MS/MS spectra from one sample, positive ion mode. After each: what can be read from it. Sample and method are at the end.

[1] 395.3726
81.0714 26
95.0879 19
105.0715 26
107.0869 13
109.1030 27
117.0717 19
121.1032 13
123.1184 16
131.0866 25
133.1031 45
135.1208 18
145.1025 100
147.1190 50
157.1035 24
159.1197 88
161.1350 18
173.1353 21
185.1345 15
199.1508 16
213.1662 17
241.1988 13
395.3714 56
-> Tentative composition C29H47+. A better scan would help confirm this. Eluted at 556 s.
Peak formulas, by exact mass: 81.0714 C6H9+ | 105.0715 C8H9+ | 107.0869 C8H11+ | 109.1030 C8H13+ | 117.0717 C9H9+ | 121.1032 C9H13+ | 123.1184 C9H15+ | 131.0866 C10H11+ | 133.1031 C10H13+ | 145.1025 C11H13+ | 185.1345 C14H17+ | 199.1508 C15H19+ | 213.1662 C16H21+ | 395.3714 precursor
Structure candidates, most likely first: Ikshusterol, CCC(CCC(C)C1CCC2C3C(O)C=C4CC(O)CCC4(C)C3CCC12C)C(C)C as [M+H-2H2O]+ (13%) | Stigmast-4-ene-3,6-diol, CCC(CCC(C)C1CCC2C3CC(O)C4=CC(O)CCC4(C)C3CCC12C)C(C)C as [M+H-2H2O]+ (3%) | CCC(CCC(C)C1CCC2C3C=CC4=CC=CCC4(C)C3CCC12C)C(C)C as [M+H]+ (3%) | other (81%)

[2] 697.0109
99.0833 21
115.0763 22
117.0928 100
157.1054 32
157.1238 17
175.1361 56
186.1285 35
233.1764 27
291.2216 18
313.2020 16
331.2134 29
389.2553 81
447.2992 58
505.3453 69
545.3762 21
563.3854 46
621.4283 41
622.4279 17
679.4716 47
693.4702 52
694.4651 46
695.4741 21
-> Low-mass fragments fit 117.0928 C6H13O2+. No formula scored well. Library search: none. Eluted at 543 s.

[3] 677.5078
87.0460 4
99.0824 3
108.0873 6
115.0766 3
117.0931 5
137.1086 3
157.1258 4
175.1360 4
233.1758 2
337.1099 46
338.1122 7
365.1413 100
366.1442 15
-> Tentative composition C37H70N2NaO7+. A better scan would help confirm this. Eluted at 543 s.

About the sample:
Organism or sample type: Homo sapiens
Instrument: maXis
Preparation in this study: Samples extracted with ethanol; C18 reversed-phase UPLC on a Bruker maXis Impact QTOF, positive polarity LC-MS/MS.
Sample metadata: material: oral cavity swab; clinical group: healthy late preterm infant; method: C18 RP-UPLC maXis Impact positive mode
